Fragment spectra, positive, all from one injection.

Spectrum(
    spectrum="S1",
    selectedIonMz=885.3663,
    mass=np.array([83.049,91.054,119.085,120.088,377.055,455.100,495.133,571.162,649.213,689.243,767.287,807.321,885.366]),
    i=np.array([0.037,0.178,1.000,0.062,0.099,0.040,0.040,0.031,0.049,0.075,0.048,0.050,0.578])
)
Tentatively CC(C)(c1ccccc1)c1ccc(OP2(=O)OCC3(CO2)COP(=O)(Oc2ccc(C(C)(C)c4ccccc4)cc2C(C)(C)c2ccccc2)OC3)c(C(C)(C)c2ccccc2)c1 (C53H58O8P2, [M+H]+). This scan alone may not settle the call. Elutes at 1079 s.
Possible structures for C53H58O8P2 [M+H]+ (probability): 0.52 CC(C)(c1ccccc1)c1ccc(OP2(=O)OCC3(CO2)COP(=O)(Oc2ccc(C(C)(C)c4ccccc4)cc2C(C)(C)c2ccccc2)OC3)c(C(C)(C)c2ccccc2)c1 | 0.48 none of these
Peak formulas, by exact mass: 91.054 C7H7+ | 119.085 C9H11+ | 455.100 C20H25O8P2+ | 649.213 C42H34O5P+ | 807.321 C47H53O8P2+ (loss of C6H6) | 885.366 C53H59O8P2+ (precursor)

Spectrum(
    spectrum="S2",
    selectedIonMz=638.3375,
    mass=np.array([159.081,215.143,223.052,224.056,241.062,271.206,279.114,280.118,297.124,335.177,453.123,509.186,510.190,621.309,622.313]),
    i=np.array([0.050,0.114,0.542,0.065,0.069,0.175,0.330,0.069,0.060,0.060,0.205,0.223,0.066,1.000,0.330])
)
Best ion formula, uncertain: C33H54NO7P2+. Elutes at 1090 s.
Possible structures for C33H50O7P2 [M+NH4]+ (probability): 0.45 CC(C)(C)c1ccc(OP2OCC3(CO2)COP(=O)(Oc2ccc(C(C)(C)C)cc2C(C)(C)C)OC3)c(C(C)(C)C)c1 | 0.55 none of these
Peak formulas, by exact mass: 215.143 C15H19O+ | 223.052 C11H12O3P+ | 241.062 C11H14O4P+ | 271.206 C19H27O+ | 279.114 C15H20O3P+ | 297.124 C15H22O4P+ | 335.177 C19H28O3P+ | 453.123 C21H27O7P2+ | 509.186 C25H35O7P2+ | 621.309 C33H51O7P2+ (loss of NH3)

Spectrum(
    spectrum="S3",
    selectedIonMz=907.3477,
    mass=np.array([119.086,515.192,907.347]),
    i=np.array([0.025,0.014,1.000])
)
Tentatively CC(C)(c1ccccc1)c1ccc(OP2(=O)OCC3(CO2)COP(=O)(Oc2ccc(C(C)(C)c4ccccc4)cc2C(C)(C)c2ccccc2)OC3)c(C(C)(C)c2ccccc2)c1 (C53H58O8P2, [M+Na]+). Another ion of the same compound would help confirm this. Elutes at 1079 s.
Peak formulas, by exact mass: 119.086 C9H11+ | 907.347 C53H58NaO8P2+ (precursor)

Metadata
MS platform: impact
This injection: medium: LB; extract: solid-phase extraction; time: 24 h; run type: medium control
Project: Burkholderia trimethoprim LB
